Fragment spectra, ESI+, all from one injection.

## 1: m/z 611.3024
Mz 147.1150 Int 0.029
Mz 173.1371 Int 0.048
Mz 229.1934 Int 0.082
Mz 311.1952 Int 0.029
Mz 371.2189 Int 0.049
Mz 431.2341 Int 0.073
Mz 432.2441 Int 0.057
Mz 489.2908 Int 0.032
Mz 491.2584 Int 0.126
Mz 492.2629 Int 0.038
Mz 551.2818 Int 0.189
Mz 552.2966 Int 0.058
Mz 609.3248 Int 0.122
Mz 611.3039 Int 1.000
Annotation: Tentative composition C29H48NaO12+. This scan alone may not settle the call. Retention 6.0 min.

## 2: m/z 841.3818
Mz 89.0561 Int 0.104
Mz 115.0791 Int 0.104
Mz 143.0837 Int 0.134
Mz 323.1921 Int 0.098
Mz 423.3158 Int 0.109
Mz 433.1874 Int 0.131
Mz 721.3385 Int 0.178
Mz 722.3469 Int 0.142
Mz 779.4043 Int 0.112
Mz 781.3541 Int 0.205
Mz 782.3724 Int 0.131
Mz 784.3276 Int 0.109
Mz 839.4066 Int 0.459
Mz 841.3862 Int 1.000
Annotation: Tentative composition C39H62NaO18+. Another ion of the same compound would help confirm this. Retention 6.0 min.

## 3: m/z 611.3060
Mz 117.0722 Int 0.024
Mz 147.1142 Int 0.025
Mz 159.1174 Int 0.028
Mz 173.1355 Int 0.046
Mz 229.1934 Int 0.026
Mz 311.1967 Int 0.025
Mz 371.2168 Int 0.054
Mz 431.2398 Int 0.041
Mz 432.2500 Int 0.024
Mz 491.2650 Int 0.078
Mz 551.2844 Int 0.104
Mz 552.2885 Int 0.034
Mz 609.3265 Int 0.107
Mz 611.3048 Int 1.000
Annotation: Tentative composition C29H48NaO12+. This scan alone may not settle the call. Retention 6.1 min.

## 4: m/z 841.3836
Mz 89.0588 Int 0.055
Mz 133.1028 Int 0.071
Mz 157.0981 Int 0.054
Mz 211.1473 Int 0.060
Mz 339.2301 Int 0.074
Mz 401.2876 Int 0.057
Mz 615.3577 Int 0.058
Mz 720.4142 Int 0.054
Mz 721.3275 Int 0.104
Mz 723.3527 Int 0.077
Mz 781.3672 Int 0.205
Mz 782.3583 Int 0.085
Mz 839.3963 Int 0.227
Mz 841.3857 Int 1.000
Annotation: Tentative composition C41H54N8NaO10+. This scan alone may not settle the call. (p = 0.65). Retention 6.1 min.
Assigned peaks: 841.3857 C41H54N8NaO10+ (precursor) | 723.3527 C40H47N6O7+ | 721.3275 C33H46N8NaO9+

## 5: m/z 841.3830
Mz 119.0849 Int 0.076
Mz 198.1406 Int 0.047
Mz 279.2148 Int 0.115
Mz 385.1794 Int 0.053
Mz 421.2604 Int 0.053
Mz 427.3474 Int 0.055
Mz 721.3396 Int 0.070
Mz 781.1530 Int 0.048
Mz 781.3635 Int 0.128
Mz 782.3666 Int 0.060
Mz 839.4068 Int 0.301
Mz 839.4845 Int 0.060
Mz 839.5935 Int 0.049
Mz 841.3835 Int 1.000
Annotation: Losses from the precursor: C2H4O2 to 781.3635. Retention 6.1 min.

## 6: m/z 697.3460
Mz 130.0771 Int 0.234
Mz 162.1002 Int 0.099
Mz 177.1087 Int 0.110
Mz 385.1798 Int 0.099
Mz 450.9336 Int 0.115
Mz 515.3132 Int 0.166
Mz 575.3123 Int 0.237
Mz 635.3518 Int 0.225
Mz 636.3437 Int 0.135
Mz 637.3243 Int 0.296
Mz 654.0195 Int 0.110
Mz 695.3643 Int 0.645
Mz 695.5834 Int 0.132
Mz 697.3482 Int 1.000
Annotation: Losses from the precursor: C2H4O2 to 637.3243. Retention 6.1 min.

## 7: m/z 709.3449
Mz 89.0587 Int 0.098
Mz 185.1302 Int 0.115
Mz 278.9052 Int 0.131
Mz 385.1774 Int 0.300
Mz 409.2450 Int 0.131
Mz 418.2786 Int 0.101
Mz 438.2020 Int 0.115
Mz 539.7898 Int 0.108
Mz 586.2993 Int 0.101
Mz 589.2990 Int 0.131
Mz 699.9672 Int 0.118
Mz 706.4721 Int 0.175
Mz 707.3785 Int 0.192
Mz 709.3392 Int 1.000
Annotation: No annotation. Retention 6.1 min.

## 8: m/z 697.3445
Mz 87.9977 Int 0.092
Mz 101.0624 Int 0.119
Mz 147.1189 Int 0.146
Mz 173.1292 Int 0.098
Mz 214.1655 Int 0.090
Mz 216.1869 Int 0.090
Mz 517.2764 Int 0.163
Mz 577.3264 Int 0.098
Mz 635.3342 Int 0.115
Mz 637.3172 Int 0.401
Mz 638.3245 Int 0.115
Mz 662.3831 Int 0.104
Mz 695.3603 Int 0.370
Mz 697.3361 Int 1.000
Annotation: Fragments with one fitting formula: 173.1292 C8H17N2O2+. Retention 6.1 min.

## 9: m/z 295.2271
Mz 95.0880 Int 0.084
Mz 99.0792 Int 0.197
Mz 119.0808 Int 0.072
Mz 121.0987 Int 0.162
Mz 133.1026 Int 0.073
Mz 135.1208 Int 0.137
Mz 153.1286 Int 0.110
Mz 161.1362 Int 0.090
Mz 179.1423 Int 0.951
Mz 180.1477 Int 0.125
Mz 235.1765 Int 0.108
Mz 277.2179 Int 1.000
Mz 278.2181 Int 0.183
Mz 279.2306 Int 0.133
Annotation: Ion formula C18H31O3+; adduct and structure open. This scan alone may not settle the call. Retention 6.1 min.

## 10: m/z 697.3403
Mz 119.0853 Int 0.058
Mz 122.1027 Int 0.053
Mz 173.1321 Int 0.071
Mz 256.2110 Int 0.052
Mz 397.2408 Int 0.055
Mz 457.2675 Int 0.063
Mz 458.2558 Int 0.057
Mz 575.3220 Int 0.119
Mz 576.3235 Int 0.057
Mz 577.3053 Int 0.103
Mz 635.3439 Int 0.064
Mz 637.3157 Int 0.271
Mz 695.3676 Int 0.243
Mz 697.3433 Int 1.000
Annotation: Tentative composition C33H54NaO14+. This scan alone may not settle the call. Retention 6.1 min.

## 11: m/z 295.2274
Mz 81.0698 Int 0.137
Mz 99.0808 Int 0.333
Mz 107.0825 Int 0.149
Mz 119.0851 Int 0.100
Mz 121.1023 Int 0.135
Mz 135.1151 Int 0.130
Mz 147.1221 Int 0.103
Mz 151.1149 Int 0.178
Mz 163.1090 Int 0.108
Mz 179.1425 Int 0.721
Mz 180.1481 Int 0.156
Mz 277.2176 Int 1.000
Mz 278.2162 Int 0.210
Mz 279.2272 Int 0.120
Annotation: Ion formula C18H31O3+; adduct and structure open. This scan alone may not settle the call. Retention 6.1 min.

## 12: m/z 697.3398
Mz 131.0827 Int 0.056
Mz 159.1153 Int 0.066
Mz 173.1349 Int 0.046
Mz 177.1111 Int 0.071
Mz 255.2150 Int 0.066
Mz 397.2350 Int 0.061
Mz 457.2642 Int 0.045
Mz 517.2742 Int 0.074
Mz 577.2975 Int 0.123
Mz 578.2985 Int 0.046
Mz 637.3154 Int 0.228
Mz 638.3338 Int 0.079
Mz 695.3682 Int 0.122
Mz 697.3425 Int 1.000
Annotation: Tentative composition C33H54NaO14+. This scan alone may not settle the call. Retention 6.1 min.

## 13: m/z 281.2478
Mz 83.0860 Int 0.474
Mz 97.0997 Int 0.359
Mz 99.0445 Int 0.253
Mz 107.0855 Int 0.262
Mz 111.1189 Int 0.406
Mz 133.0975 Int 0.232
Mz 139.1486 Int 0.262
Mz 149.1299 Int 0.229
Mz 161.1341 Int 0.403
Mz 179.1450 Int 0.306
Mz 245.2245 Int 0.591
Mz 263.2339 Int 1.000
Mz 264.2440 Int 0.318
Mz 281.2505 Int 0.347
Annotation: Ion formula C18H33O2+; adduct and structure open. This scan alone may not settle the call. Retention 6.2 min.

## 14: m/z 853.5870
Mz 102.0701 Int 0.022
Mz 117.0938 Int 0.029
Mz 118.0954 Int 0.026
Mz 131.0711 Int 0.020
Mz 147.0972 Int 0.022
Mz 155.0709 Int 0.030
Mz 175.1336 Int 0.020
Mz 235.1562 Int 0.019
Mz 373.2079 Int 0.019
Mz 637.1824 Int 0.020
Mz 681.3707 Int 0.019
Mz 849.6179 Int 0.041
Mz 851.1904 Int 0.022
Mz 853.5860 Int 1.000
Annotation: Tentative composition C42H86NaO15+. Another ion of the same compound would help confirm this. Retention 6.2 min.

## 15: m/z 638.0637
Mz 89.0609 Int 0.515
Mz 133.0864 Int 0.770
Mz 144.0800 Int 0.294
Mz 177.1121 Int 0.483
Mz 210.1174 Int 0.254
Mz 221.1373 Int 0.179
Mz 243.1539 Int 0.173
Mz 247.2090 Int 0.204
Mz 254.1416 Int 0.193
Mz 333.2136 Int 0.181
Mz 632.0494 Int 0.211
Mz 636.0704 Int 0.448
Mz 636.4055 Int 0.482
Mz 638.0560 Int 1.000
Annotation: No annotation. Retention 6.2 min.

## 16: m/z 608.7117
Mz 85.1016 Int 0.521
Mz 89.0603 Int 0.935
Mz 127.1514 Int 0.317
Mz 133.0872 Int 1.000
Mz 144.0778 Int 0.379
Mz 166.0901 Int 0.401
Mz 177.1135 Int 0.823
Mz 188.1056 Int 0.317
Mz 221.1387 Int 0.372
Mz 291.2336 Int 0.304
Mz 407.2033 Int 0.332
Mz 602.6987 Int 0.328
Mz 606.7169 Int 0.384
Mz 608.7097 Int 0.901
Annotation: Fragments with one fitting formula: 89.0603 C4H9O2+, 85.1016 C6H13+. Retention 6.2 min.

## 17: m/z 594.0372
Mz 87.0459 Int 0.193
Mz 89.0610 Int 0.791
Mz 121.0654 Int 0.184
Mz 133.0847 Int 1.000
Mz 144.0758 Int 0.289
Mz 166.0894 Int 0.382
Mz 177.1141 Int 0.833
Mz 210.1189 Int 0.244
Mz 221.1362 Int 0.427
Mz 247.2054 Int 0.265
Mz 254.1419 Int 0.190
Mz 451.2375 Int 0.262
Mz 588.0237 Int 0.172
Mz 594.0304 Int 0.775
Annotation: Fragments with one fitting formula: 121.0654 C8H9O+. Retention 6.2 min.

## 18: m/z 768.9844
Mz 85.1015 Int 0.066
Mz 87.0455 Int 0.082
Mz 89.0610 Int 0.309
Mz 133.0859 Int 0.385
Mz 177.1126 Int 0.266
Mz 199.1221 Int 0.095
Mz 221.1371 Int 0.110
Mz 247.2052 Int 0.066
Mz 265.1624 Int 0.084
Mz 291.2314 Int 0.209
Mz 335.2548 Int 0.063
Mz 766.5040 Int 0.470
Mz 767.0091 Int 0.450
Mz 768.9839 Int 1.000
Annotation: Fragments with one fitting formula: 85.1015 C6H13+. Retention 6.3 min.

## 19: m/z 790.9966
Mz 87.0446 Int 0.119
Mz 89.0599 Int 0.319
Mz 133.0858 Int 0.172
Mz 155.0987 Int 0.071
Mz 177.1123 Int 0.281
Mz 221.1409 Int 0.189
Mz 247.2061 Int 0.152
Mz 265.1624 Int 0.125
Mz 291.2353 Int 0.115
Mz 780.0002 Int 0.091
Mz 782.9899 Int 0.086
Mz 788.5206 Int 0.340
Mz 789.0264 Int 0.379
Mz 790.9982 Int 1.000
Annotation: Fragments with one fitting formula: 89.0599 C4H9O2+, 87.0446 C4H7O2+. Retention 6.3 min.

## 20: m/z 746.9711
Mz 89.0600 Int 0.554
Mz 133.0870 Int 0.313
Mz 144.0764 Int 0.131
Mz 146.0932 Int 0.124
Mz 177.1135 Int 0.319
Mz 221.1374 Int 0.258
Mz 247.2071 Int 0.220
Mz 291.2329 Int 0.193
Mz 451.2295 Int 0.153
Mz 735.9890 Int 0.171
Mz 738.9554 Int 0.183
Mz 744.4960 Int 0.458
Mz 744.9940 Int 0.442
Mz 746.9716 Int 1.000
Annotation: Fragments with one fitting formula: 89.0600 C4H9O2+. Retention 6.3 min.

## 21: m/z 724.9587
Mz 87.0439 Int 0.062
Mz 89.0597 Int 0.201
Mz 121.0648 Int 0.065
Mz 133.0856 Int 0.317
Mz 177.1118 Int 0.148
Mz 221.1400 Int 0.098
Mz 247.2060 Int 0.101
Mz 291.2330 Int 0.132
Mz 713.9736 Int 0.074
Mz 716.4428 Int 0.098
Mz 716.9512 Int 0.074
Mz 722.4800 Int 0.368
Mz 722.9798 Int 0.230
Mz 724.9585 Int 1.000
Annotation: Fragments with one fitting formula: 121.0648 C8H9O+, 89.0597 C4H9O2+, 87.0439 C4H7O2+. Retention 6.3 min.

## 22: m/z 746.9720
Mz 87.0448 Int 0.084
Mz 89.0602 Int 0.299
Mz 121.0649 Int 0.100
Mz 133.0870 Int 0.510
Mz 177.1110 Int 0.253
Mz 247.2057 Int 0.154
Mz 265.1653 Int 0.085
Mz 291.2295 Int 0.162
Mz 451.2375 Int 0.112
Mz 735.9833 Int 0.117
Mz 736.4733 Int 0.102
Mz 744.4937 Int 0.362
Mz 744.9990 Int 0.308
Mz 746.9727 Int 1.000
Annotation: Fragments with one fitting formula: 121.0649 C8H9O+, 89.0602 C4H9O2+. Retention 6.3 min.

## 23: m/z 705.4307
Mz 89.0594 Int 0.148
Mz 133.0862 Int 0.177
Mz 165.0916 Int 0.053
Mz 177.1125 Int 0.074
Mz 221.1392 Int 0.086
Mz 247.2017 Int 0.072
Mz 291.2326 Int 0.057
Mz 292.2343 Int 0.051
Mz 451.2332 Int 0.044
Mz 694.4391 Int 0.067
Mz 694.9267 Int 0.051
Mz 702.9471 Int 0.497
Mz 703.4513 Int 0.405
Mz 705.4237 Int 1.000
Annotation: Fragments with one fitting formula: 165.0916 C10H13O2+, 89.0594 C4H9O2+. Retention 6.3 min.

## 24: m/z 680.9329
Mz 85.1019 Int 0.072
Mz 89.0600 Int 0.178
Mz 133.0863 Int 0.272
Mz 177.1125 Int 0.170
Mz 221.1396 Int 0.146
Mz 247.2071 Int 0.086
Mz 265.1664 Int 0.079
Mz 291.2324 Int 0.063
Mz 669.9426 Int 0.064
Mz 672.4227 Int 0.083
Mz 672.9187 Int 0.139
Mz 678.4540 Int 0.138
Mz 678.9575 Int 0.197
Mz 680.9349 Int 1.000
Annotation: Fragments with one fitting formula: 89.0600 C4H9O2+. Retention 6.3 min.

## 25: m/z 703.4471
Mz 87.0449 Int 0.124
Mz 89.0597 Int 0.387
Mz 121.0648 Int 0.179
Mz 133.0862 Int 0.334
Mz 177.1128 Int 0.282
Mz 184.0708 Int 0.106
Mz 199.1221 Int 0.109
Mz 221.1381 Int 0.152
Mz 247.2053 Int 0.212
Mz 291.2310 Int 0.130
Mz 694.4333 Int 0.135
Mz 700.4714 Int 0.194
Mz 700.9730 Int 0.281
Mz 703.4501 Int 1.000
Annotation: Fragments with one fitting formula: 121.0648 C8H9O+, 89.0597 C4H9O2+. Retention 6.3 min.

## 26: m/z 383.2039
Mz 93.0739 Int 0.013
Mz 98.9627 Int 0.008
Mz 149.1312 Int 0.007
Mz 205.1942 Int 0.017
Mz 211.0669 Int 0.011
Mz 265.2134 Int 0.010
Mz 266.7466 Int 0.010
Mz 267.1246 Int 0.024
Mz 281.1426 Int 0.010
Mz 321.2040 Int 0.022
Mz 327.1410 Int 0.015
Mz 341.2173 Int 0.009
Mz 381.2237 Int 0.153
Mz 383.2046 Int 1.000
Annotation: Tentative composition C18H32NaO7+. Retention 6.3 min.

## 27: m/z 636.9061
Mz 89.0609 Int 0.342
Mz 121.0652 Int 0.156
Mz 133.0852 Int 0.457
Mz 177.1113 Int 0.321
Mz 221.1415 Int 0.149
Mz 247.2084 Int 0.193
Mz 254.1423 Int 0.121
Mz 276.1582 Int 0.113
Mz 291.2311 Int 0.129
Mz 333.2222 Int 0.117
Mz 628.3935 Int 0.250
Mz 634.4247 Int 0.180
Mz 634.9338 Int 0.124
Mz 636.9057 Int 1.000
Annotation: Fragments with one fitting formula: 121.0652 C8H9O+. Retention 6.3 min.

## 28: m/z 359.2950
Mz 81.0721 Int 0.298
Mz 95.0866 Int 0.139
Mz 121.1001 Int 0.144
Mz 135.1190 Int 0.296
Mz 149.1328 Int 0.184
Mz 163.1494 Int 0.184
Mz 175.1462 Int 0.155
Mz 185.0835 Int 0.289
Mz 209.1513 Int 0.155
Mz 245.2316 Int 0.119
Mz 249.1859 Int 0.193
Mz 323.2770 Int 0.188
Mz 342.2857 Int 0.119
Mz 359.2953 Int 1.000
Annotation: Ion formula C24H39O2+; adduct and structure open. Retention 6.4 min.

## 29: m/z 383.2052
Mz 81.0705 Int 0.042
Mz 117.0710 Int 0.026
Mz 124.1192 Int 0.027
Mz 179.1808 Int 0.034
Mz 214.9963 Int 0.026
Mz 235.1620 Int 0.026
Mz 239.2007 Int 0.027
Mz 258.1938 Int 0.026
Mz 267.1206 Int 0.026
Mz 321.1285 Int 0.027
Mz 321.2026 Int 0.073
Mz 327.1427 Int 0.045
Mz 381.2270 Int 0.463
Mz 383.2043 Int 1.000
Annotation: Ion formula C18H32NaO7+; adduct and structure open. This scan alone may not settle the call. Retention 6.4 min.

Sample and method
Source: Homo sapiens
Acquired on: maXis
Study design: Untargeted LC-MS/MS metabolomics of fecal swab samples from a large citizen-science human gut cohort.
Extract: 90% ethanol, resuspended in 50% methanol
Clinical group: unhealthy (not otherwise specified)
Material: feces
Study: AmericanGut3K dataset
Accession: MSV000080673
